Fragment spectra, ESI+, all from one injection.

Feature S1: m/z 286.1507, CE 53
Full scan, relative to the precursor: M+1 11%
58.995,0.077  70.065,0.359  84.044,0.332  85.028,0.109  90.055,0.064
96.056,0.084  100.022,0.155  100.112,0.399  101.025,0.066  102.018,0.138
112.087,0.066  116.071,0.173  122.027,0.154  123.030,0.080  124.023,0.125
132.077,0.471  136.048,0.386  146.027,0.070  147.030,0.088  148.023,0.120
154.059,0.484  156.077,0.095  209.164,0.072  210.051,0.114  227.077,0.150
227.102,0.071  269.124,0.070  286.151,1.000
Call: Best ion formula, uncertain: C11H20N5O4+. This spectrum alone may not be enough to confirm it. Estimated probability 0.82. Eluted at 14.4 min.
Ranked candidates for C11H19N5O4 [M+H]+: NC(N)=NCCCC(NC(=O)C1CCC(=O)N1)C(=O)O 0.13; something else 0.87
Peak formulas, by exact mass: 70.065 C4H8N+; 84.044 C4H6NO+; 85.028 C4H5O2+; 90.055 C3H8NO2+; 96.056 C4H6N3+; 100.112 C6H14N+; 112.087 C5H10N3+; 116.071 C5H10NO2+; 123.030 C4H3N4O+; 132.077 C4H10N3O2+; 156.077 C6H10N3O2+; 227.077 C8H11N4O4+ (loss of C3H9N); 227.102 C10H15N2O4+ (loss of CH5N3); 269.124 C11H17N4O4+ (loss of NH3); 286.151 precursor

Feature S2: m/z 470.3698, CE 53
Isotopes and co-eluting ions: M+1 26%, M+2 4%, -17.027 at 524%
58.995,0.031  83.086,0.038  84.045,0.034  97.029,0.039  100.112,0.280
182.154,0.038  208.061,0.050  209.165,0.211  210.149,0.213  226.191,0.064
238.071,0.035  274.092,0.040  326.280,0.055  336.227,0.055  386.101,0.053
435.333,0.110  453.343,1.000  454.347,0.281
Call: Best ion formula, uncertain: C24H48N5O4+. This spectrum alone may not be enough to confirm it. Estimated probability 0.57. Eluted at 14.5 min.
Peak formulas, by exact mass: 100.112 C6H14N+; 208.061 C10H10NO4+; 209.165 C12H21N2O+; 210.149 C12H20NO2+; 226.191 C12H24N3O+; 326.280 C18H36N3O2+; 435.333 C24H43N4O3+ (loss of H2O + NH3); 453.343 C24H45N4O4+ (loss of NH3)

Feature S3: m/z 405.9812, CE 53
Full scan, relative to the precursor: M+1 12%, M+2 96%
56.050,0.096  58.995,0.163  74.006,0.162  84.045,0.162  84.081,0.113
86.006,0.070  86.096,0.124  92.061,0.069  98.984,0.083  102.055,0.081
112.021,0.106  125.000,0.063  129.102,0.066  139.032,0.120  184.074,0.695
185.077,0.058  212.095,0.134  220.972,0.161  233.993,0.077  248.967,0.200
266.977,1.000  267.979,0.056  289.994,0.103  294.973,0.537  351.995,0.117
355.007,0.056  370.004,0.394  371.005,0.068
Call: Losses from the precursor: HCl to 370.004. Fragments with one fitting formula: 129.102 C6H13N2O+, 102.055 C4H8NO2+, 86.096 C5H12N+, 84.081 C5H10N+, 84.045 C4H6NO+, 56.050 C3H6N+. Often a marker: 84.045 (glutamate or glutamine fragment); isomers are possible. Tentative formulas, best first: C14H13ClNO7S2+ (score 0.09, explains 92%). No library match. Eluted at 14.7 min.

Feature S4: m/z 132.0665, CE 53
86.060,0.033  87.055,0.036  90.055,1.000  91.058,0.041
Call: Losses from the precursor: C2H2O to 90.055. Fragments with one fitting formula: 90.055 C3H8NO2+. Formula: undetermined. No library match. The spectrum may be mixed. Eluted at 14.4 min.

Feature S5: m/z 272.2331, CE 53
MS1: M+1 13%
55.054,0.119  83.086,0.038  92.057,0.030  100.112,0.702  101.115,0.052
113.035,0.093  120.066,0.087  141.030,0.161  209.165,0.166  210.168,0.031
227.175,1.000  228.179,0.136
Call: Losses from the precursor: C2H7N to 227.175. Fragments with one fitting formula: 100.112 C6H14N+, 55.054 C4H7+. Tentative formulas, best first: C14H30N3O2+ (score 0.45, explains 65%). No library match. Eluted at 14.4 min.

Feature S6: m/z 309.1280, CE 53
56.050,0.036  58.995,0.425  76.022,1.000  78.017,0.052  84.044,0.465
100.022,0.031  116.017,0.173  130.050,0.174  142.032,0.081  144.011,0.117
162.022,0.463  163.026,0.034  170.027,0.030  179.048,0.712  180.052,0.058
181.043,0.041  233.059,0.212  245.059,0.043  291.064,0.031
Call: Fragments with one fitting formula: 130.050 C5H8NO3+, 84.044 C4H6NO+. Often a marker: 84.044 (glutamate or glutamine fragment); isomers are possible. Formula: undetermined. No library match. The spectrum may be mixed. Eluted at 14.5 min.

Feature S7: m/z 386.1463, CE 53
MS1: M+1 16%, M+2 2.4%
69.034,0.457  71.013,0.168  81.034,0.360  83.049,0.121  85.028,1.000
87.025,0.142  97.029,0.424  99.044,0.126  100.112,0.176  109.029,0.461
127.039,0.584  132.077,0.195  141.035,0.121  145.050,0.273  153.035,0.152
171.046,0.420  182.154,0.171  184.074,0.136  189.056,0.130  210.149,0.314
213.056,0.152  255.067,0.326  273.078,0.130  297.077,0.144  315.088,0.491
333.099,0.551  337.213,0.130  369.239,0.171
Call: Fragments with one fitting formula: 145.050 C6H9O4+, 127.039 C6H7O3+, 109.029 C6H5O2+, 100.112 C6H14N+, 99.044 C5H7O2+, 97.029 C5H5O2+, 85.028 C4H5O2+, 83.049 C5H7O+, 81.034 C5H5O+, 71.013 C3H3O2+, 69.034 C4H5O+. Formula: undetermined. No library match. Eluted at 14.4 min.

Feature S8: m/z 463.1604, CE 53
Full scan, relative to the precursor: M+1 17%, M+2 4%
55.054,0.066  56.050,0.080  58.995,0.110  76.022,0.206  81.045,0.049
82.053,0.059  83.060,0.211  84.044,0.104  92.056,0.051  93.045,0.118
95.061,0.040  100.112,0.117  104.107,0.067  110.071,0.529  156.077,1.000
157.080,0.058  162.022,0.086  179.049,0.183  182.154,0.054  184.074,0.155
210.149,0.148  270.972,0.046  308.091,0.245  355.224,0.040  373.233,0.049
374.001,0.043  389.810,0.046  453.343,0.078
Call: Fragments with one fitting formula: 156.077 C6H10N3O2+, 110.071 C5H8N3+, 104.107 C5H14NO+, 100.112 C6H14N+, 93.045 C5H5N2+, 84.044 C4H6NO+, 83.060 C4H7N2+, 56.050 C3H6N+, 55.054 C4H7+. Often a marker: 110.071 (histidine immonium); isomers are possible. Tentative formulas, best first: C16H27N6O8S+ (score 0.42, explains 93%). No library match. Eluted at 14.7 min.

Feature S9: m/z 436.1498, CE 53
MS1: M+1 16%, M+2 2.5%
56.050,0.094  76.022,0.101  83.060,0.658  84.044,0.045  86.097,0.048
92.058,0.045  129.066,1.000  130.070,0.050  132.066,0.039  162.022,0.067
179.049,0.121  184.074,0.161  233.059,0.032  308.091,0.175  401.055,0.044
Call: Fragments with one fitting formula: 129.066 C5H9N2O2+, 83.060 C4H7N2+, 56.050 C3H6N+. Tentative formulas, best first: C15H26N5O8S+ (score 0.23, explains 83%). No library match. Eluted at 14.6 min.

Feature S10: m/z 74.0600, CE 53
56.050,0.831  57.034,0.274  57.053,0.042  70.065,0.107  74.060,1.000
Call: Tentatively Aminoacetone, CC(=O)CN (C3H7NO, [M+H]+). Estimated probability 0.52. The spectrum may be mixed. Eluted at 14.5 min.
Ranked candidates for C3H7NO [M+H]+: Aminoacetone, CC(=O)CN 0.52; something else 0.48
Peak formulas, by exact mass: 56.050 C3H6N+ (loss of H2O); 57.034 C3H5O+ (loss of NH3); 74.060 precursor

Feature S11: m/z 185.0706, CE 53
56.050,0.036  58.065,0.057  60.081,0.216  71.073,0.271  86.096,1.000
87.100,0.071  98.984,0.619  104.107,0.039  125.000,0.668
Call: Fragments with one fitting formula: 60.081 C3H10N+, 58.065 C3H8N+. Formula: undetermined. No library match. The spectrum may be mixed. Eluted at 14.6 min.

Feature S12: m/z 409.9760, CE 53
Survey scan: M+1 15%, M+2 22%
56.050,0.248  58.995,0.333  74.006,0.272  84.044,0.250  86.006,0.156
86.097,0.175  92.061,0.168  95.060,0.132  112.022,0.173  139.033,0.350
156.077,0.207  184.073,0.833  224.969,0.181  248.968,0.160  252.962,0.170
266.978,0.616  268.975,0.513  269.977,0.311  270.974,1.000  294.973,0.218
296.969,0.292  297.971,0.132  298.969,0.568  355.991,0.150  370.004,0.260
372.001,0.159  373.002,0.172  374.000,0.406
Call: Losses from the precursor: HCl to 374.000. Fragments with one fitting formula: 156.077 C6H10N3O2+, 95.060 C5H7N2+, 86.097 C5H12N+, 84.044 C4H6NO+, 56.050 C3H6N+. Often a marker: 84.044 (glutamate or glutamine fragment); isomers are possible. Formula: undetermined. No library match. Eluted at 14.7 min.

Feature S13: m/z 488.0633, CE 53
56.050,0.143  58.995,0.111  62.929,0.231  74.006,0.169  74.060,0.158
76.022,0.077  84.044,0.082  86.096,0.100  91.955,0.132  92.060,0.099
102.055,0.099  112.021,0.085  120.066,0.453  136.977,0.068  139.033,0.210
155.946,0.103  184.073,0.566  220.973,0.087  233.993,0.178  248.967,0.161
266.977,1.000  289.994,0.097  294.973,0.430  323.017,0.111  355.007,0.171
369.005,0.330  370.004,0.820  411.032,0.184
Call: Fragments with one fitting formula: 120.066 C4H10NO3+, 102.055 C4H8NO2+, 86.096 C5H12N+, 84.044 C4H6NO+, 74.060 C3H8NO+, 56.050 C3H6N+. Formula: undetermined. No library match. Eluted at 14.6 min.

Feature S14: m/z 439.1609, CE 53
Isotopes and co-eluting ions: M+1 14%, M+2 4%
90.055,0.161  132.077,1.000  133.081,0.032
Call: Tentative formulas, best first: C22H23N4O6+ (score 0.51, explains 80%). Top candidate: [M+H]+ of C22H22N4O6. Under C22H23N4O6+: fragment formulas: 132.077 C4H10N3O2+, 90.055 C3H8NO2+. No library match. Eluted at 14.5 min.

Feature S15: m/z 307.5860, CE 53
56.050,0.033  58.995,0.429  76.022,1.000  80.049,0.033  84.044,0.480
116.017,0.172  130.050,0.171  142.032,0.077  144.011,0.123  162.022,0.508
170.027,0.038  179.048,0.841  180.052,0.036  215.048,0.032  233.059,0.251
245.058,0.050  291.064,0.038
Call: Fragments with one fitting formula: 84.044 C4H6NO+. Often a marker: 84.044 (glutamate or glutamine fragment); isomers are possible. Formula: undetermined. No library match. The spectrum may be mixed. Eluted at 14.6 min.

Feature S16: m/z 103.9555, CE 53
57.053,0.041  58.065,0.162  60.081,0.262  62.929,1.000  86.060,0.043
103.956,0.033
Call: Formula: undetermined. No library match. Eluted at 14.4 min.

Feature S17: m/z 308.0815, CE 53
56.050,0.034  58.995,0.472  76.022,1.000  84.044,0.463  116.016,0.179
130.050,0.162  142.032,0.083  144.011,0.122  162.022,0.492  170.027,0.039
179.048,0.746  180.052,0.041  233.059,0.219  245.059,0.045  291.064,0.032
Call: Fragments with one fitting formula: 130.050 C5H8NO3+, 84.044 C4H6NO+. Often a marker: 84.044 (glutamate or glutamine fragment); isomers are possible. Formula: undetermined. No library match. The spectrum may be mixed. Eluted at 14.6 min.

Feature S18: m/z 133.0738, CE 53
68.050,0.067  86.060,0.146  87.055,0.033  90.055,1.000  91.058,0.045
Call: Fragments with one fitting formula: 90.055 C3H8NO2+, 86.060 C4H8NO+, 68.050 C4H6N+. Formula: undetermined. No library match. The spectrum may be mixed. Eluted at 14.6 min.

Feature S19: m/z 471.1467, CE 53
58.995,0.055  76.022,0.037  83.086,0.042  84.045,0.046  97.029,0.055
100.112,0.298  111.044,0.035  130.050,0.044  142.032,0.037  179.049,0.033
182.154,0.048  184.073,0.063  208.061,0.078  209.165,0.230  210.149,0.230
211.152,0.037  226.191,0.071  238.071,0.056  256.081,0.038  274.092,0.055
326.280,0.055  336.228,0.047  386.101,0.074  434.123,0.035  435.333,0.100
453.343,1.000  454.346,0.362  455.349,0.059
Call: Fragments with one fitting formula: 100.112 C6H14N+, 97.029 C5H5O2+. Formula: undetermined. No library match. The spectrum may be mixed. Eluted at 14.6 min.

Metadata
Mass spectrometer: Thermo Q Exactive Orbitrap
Study design: Ovarian cancer cell lines OVCAR-5 and CaOV3 and their carboplatin-resistant derivatives were compared by untargeted metabolomics to find features of chemoresistance. Media-only controls, extraction blanks and pooled QCs were also run.
Sample: method: MS/MS positive mode; run type: pooled QC; chromatography: HILIC; SeQuant ZIC-pHILIC (150 x 4.2 mm, 5 um); material: Cultured cells
Dataset: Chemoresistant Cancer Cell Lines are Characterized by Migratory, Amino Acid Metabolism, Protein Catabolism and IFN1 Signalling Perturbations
